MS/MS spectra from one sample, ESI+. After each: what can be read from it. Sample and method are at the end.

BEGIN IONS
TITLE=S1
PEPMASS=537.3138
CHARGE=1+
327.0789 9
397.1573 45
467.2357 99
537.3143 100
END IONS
Tentative composition C33H46O4P+. Class: Organic phosphoric acids and derivatives. tR 16.3 min.
Structure candidates for C33H45O4P [M+H]+, most likely first: tris[4-(2-methylbutan-2-yl)phenyl] phosphate, CCC(C)(C)c1ccc(OP(=O)(Oc2ccc(C(C)(C)CC)cc2)Oc2ccc(C(C)(C)CC)cc2)cc1 0.36; tris[2-(2-methylbutan-2-yl)phenyl] phosphate, CCC(C)(C)c1ccccc1OP(=O)(Oc1ccccc1C(C)(C)CC)Oc1ccccc1C(C)(C)CC 0.10; tris(2-pentylphenyl) phosphate, CCCCCc1ccccc1OP(=O)(Oc1ccccc1CCCCC)Oc1ccccc1CCCCC 0.04; tris(4-pentylphenyl) phosphate, CCCCCc1ccc(OP(=O)(Oc2ccc(CCCCC)cc2)Oc2ccc(CCCCC)cc2)cc1 0.04; other 0.46
Annotated peaks: 537.3143: precursor; 467.2357: C28H36O4P+ loss of C5H10; 397.1573: C23H26O4P+; 327.0789: C18H16O4P+

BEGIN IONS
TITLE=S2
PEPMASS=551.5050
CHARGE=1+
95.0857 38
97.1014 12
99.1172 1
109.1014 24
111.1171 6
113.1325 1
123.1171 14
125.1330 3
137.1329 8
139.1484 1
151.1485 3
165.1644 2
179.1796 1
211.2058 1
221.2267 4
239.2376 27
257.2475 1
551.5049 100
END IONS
Ion formula C35H67O4+; adduct and structure open. Class: Glycerolipids. tR 16.7 min.
Annotated peaks: 551.5049: precursor; 239.2376: C16H31O+; 221.2267: C16H29+; 165.1644: C12H21+; 151.1485: C11H19+; 137.1329: C10H17+; 125.1330: C9H17+; 123.1171: C9H15+; 111.1171: C8H15+; 109.1014: C8H13+; 97.1014: C7H13+; 95.0857: C7H11+

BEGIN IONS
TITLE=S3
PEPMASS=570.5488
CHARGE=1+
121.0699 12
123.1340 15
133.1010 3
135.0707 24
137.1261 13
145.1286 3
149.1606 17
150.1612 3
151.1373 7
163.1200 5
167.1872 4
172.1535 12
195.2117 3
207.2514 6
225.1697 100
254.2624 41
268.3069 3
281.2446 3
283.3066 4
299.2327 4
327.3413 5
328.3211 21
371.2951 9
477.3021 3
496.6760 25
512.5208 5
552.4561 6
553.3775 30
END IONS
Tentative composition C35H72NO4+. A better scan would help confirm this. Much of the strong signal is not assigned to this ion. tR 16.6 min.

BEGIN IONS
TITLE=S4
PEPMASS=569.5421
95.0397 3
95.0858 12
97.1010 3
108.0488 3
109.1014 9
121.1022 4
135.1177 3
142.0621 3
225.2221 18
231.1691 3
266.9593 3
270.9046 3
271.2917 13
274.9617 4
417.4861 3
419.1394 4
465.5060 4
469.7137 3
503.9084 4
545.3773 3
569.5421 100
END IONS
By mass alone: 109.1014 C8H13+, 97.1010 C7H13+, 95.0858 C7H11+. tR 16.3 min.

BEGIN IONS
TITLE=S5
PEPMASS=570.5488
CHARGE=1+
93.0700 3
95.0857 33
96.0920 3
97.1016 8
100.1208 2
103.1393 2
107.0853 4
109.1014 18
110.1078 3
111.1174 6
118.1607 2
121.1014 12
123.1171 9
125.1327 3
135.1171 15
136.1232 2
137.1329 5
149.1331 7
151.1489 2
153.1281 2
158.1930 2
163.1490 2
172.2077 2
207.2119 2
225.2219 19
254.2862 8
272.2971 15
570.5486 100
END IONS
Tentative composition C35H72NO4+. A better scan would help confirm this. tR 16.6 min.
Annotated peaks: 570.5486: precursor; 225.2219: C15H29O+; 207.2119: C15H27+; 163.1490: C12H19+; 153.1281: C10H17O+; 151.1489: C11H19+; 149.1331: C11H17+; 137.1329: C10H17+; 135.1171: C10H15+; 125.1327: C9H17+; 123.1171: C9H15+; 121.1014: C9H13+; 111.1174: C8H15+; 109.1014: C8H13+; 107.0853: C8H11+; 97.1016: C7H13+; 95.0857: C7H11+; 93.0700: C7H9+

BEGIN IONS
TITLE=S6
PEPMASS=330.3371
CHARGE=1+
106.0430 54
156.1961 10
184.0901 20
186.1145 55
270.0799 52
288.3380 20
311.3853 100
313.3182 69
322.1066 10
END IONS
Tentative composition C20H44NO2+. Much of the strong signal is not assigned to this ion. tR 16.4 min.

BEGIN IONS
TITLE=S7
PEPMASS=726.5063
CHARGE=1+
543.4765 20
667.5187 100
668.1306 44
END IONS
Tentative composition C38H74NNaO8P+. A better scan would help confirm this. tR 16.7 min.

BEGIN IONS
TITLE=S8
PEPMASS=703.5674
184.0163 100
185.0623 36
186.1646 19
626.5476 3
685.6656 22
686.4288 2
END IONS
Tentative composition C47H75O4+. tR 16.5 min.

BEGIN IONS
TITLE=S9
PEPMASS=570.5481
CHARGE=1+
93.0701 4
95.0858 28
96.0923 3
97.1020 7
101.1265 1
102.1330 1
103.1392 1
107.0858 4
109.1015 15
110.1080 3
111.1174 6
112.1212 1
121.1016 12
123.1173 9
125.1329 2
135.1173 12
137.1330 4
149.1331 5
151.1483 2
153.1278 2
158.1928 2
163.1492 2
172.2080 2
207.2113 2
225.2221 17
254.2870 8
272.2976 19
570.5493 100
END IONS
Tentative composition C35H72NO4+. A better scan would help confirm this. tR 16.4 min.
Annotated peaks: 570.5493: precursor; 225.2221: C15H29O+; 207.2113: C15H27+; 163.1492: C12H19+; 153.1278: C10H17O+; 151.1483: C11H19+; 149.1331: C11H17+; 137.1330: C10H17+; 135.1173: C10H15+; 125.1329: C9H17+; 123.1173: C9H15+; 121.1016: C9H13+; 111.1174: C8H15+; 109.1015: C8H13+; 107.0858: C8H11+; 97.1020: C7H13+; 95.0858: C7H11+; 93.0701: C7H9+

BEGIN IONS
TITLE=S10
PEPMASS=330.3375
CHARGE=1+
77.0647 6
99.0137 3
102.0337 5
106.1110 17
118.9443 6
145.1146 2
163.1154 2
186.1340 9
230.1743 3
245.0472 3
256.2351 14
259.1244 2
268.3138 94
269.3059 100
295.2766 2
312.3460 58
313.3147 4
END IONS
Tentative composition C20H44NO2+. tR 16.7 min.

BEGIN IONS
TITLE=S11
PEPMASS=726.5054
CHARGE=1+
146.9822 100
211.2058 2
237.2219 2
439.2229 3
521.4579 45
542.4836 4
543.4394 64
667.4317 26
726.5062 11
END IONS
C38H74NNaO8P+; most likely C38H74NO8P as [M+Na]+. No structure assigned. Class: Glycerophospholipids. tR 16.5 min.
Annotated peaks: 726.5062: precursor; 667.4317: C35H65NaO8P+ loss of C3H9N; 543.4394: C33H60NaO4+; 521.4579: C33H61O4+; 146.9822: C2H5NaO4P+

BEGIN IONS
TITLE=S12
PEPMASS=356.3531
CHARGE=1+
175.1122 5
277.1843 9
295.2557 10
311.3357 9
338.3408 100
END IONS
Tentative composition C22H46NO2+. A better scan would help confirm this. tR 16.3 min.

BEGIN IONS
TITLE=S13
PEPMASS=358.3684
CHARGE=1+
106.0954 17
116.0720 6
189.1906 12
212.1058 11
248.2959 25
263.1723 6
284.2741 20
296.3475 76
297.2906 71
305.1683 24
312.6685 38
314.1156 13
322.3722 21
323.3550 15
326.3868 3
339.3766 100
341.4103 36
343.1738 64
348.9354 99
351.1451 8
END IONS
Tentative composition C22H48NO2+. Much of the strong signal is not assigned to this ion. tR 16.2 min.

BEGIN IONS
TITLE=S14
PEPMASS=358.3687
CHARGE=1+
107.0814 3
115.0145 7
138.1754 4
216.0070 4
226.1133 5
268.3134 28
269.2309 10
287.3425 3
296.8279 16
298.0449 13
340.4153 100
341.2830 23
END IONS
Tentative composition C22H48NO2+. Much of the strong signal is not assigned to this ion. tR 16.4 min.

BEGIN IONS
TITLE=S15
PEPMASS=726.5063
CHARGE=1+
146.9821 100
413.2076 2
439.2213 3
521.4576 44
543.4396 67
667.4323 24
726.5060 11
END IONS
C38H74NNaO8P+; most likely C38H74NO8P as [M+Na]+. No structure assigned. Class: Glycerophospholipids. tR 16.7 min.
Annotated peaks: 726.5060: precursor; 667.4323: C35H65NaO8P+ loss of C3H9N; 543.4396: C33H60NaO4+; 521.4576: C33H61O4+; 146.9821: C2H5NaO4P+

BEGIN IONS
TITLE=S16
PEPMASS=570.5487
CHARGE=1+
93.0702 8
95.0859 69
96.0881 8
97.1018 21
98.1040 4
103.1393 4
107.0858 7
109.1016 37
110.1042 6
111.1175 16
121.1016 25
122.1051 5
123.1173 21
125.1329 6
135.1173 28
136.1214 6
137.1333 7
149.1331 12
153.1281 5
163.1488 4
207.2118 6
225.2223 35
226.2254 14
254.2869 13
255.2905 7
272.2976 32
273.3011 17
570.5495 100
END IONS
By mass alone: 163.1488 C12H19+, 153.1281 C10H17O+, 149.1331 C11H17+, 135.1173 C10H15+, 125.1329 C9H17+, 123.1173 C9H15+, 121.1016 C9H13+, 111.1175 C8H15+, 109.1016 C8H13+, 107.0858 C8H11+, 97.1018 C7H13+, 95.0859 C7H11+, 93.0702 C7H9+. tR 16.3 min.

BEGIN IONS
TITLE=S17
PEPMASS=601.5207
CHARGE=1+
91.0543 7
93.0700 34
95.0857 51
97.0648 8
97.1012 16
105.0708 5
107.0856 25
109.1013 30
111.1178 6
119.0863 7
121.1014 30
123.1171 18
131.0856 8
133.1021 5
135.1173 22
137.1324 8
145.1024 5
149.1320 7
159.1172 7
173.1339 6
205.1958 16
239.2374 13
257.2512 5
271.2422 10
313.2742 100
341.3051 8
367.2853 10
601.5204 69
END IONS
Tentative composition C39H69O4+. tR 16.6 min.
Annotated peaks: 601.5204: precursor; 367.2853: C22H39O4+; 341.3051: C21H41O3+; 313.2742: C19H37O3+; 271.2422: C20H31+; 239.2374: C16H31O+; 205.1958: C15H25+; 159.1172: C12H15+; 149.1320: C11H17+; 145.1024: C11H13+; 137.1324: C10H17+; 135.1173: C10H15+; 133.1021: C10H13+; 131.0856: C10H11+; 123.1171: C9H15+; 121.1014: C9H13+; 119.0863: C9H11+; 111.1178: C8H15+; 109.1013: C8H13+; 107.0856: C8H11+; 105.0708: C8H9+; 97.1012: C7H13+; 97.0648: C6H9O+; 95.0857: C7H11+; 93.0700: C7H9+; 91.0543: C7H7+

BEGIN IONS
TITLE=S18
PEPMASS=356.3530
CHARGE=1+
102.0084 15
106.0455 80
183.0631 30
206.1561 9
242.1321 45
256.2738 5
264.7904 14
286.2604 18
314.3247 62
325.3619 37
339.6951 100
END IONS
Tentative composition C22H46NO2+. tR 16.5 min.

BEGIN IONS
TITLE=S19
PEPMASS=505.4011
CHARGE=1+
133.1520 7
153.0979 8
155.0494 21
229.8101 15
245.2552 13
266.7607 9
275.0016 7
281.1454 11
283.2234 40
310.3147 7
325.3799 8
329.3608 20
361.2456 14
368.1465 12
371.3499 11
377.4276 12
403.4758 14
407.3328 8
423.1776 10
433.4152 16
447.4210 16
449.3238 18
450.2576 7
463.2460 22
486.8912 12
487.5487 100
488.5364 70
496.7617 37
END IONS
Tentative composition C30H53N2O4+. A better scan would help confirm this. Much of the strong signal is not assigned to this ion. tR 16.4 min.

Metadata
Organism: Homo sapiens
Mass spectrometer: LTQ Orbitrap Velos
Preparation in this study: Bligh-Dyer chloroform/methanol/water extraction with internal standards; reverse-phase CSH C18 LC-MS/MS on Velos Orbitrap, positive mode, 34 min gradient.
Treatment: viral protein NSP4 plasmid
Time: 48 h
Material: cells
Strain: HEK293T
Study: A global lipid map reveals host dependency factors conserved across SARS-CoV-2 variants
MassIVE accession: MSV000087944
